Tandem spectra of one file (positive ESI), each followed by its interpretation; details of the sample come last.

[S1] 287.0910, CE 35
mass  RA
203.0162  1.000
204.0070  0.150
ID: Tentative composition C16H15O5+. A better scan would help confirm this. Much of the strong signal is not assigned to this ion. It comes off at 4516 s.

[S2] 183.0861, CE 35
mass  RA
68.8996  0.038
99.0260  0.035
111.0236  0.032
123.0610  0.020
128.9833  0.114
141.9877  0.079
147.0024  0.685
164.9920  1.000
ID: Tentative composition C6H15O6+. A better scan would help confirm this. Much of the strong signal is not assigned to this ion. It comes off at 4658 s.

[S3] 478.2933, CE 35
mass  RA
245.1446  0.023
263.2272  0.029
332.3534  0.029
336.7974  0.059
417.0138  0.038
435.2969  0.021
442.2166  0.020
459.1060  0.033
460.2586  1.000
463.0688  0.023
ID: Tentative composition C23H45NO7P+. A better scan would help confirm this. Confidence 0.70. It comes off at 4783 s.
Peak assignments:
460.2586 = C23H41O7P+•

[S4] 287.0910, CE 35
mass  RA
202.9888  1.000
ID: Tentative composition C16H15O5+. A better scan would help confirm this. Much of the strong signal is not assigned to this ion. It comes off at 4506 s.

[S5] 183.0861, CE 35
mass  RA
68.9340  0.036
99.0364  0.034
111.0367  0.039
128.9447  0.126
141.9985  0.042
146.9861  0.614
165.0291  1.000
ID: Tentative composition C6H15O6+. Much of the strong signal is not assigned to this ion. It comes off at 3886 s.

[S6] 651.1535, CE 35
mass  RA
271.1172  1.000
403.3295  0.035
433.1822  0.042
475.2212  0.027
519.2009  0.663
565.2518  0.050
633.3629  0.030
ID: Ion formula C29H31O17+; adduct and structure open. A better scan would help confirm this. Confidence 0.98. It comes off at 3312 s.
Peak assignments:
271.1172 = C13H19O6+

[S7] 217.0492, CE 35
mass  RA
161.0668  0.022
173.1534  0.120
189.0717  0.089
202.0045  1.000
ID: Tentative composition C12H9O4+. A better scan would help confirm this. Much of the strong signal is not assigned to this ion. It comes off at 4286 s.

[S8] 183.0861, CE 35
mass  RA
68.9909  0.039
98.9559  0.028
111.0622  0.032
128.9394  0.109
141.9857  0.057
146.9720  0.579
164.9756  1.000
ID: Reads as inorganic or metal-containing ion. Confidence 0.80. It comes off at 3328 s.

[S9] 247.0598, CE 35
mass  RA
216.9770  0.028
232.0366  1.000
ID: [M+H]+ of C13H10O5; a weak lead is Isopimpinellin, COc1c2ccoc2c(OC)c2oc(=O)ccc12 or something close to it. A better scan would help confirm this. Confidence 0.58. It comes off at 4265 s.
Peak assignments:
232.0366 = C12H8O5+•
Ranked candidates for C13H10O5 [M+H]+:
Isopimpinellin, COc1c2ccoc2c(OC)c2oc(=O)ccc12: 48%
5,6-dimethoxyfuro[2,3-h]chromen-2-one, COc1c(OC)c2occc2c2oc(=O)ccc12: 7%
4,9-dimethoxyfuro[3,2-g]chromen-5-one, COc1c2occc2c(OC)c2c(=O)ccoc12: 5%
4,9-dimethoxyfuro[2,3-g]chromen-6-one, COc1c2ccc(=O)oc2c(OC)c2ccoc12: 4%
3,4-dimethoxyfuro[3,2-g]chromen-7-one, COc1coc2cc3oc(=O)ccc3c(OC)c12: 4%
something else: 32%

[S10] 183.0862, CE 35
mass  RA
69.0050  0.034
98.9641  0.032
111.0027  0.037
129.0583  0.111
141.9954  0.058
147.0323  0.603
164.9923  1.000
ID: Tentative composition C6H15O6+. Much of the strong signal is not assigned to this ion. It comes off at 4169 s.

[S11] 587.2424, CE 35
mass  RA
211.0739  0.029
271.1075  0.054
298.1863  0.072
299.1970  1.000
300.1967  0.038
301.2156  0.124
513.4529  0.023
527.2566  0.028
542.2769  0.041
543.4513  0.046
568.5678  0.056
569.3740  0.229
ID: Candidate ion formulas, none certain: C30H39N2O8S+ 0.22. It comes off at 4102 s.

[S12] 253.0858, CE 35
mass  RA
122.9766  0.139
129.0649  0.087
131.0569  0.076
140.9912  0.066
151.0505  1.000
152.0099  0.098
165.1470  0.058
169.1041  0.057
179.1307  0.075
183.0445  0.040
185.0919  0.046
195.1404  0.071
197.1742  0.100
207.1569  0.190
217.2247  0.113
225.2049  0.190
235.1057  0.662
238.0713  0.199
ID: Tentative composition C16H13O3+. A better scan would help confirm this. Much of the strong signal is not assigned to this ion. It comes off at 4666 s.

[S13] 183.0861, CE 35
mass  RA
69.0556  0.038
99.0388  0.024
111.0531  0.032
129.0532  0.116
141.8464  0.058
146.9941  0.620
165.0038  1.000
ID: Reads as inorganic or metal-containing ion. A better scan would help confirm this. Confidence 0.78. It comes off at 3261 s.

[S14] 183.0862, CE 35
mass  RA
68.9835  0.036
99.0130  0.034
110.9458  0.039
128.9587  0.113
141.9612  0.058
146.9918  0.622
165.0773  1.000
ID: Tentative composition C6H15O6+. It comes off at 3535 s.

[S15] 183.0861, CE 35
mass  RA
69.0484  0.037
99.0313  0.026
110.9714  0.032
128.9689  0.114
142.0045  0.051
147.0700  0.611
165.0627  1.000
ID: Tentative composition C6H15O6+. Much of the strong signal is not assigned to this ion. It comes off at 3301 s.

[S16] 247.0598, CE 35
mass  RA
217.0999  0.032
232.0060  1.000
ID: Ion formula C13H11O5+; adduct and structure open. A better scan would help confirm this. Much of the strong signal is not assigned to this ion. It comes off at 4262 s.

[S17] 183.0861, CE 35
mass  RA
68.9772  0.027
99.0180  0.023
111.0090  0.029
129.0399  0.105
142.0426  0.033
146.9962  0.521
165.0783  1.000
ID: Tentative composition C6H15O6+. It comes off at 4193 s.

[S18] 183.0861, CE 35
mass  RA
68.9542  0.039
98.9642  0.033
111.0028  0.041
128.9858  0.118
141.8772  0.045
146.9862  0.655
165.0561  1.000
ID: Tentative composition C6H15O6+. Much of the strong signal is not assigned to this ion. It comes off at 3766 s.

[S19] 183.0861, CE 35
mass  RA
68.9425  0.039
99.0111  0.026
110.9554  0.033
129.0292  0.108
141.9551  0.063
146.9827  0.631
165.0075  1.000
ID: Reads as inorganic or metal-containing ion. A better scan would help confirm this. Confidence 0.78. It comes off at 4079 s.

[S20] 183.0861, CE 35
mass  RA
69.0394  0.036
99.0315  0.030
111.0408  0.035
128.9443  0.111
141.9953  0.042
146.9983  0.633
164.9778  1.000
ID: Tentative composition C6H15O6+. Much of the strong signal is not assigned to this ion. It comes off at 3968 s.

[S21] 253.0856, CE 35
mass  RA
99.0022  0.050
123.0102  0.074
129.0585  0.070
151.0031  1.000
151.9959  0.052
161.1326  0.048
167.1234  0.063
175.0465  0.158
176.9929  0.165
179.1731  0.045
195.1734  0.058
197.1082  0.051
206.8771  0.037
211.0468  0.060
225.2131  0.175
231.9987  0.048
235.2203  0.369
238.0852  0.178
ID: Tentative composition C16H13O3+. A better scan would help confirm this. Much of the strong signal is not assigned to this ion. It comes off at 4628 s.

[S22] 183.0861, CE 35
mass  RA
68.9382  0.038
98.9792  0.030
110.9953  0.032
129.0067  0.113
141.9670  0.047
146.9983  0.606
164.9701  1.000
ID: Tentative composition C6H15O6+. Much of the strong signal is not assigned to this ion. It comes off at 3816 s.

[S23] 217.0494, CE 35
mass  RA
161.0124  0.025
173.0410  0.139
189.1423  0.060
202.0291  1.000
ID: Ion formula C12H9O4+; adduct and structure open. A better scan would help confirm this. Much of the strong signal is not assigned to this ion. It comes off at 4310 s.

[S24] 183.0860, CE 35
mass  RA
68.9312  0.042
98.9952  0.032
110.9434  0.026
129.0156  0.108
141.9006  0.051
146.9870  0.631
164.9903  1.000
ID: Tentative composition C6H15O6+. Much of the strong signal is not assigned to this ion. It comes off at 3996 s.

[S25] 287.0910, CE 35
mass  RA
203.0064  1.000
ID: Tentative composition C16H15O5+. A better scan would help confirm this. Much of the strong signal is not assigned to this ion. It comes off at 4511 s.

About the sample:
Listed for the study as a whole: Petroselinum crispum, blank sample
Mass spectrometer: LTQ-FT (Thermo Fisher Scientific)
Run details: tissue: root; cultivar: Paramount; treatment: cultivation shelf grown, 15N labeled
Title: LC-MS analysis of parsley
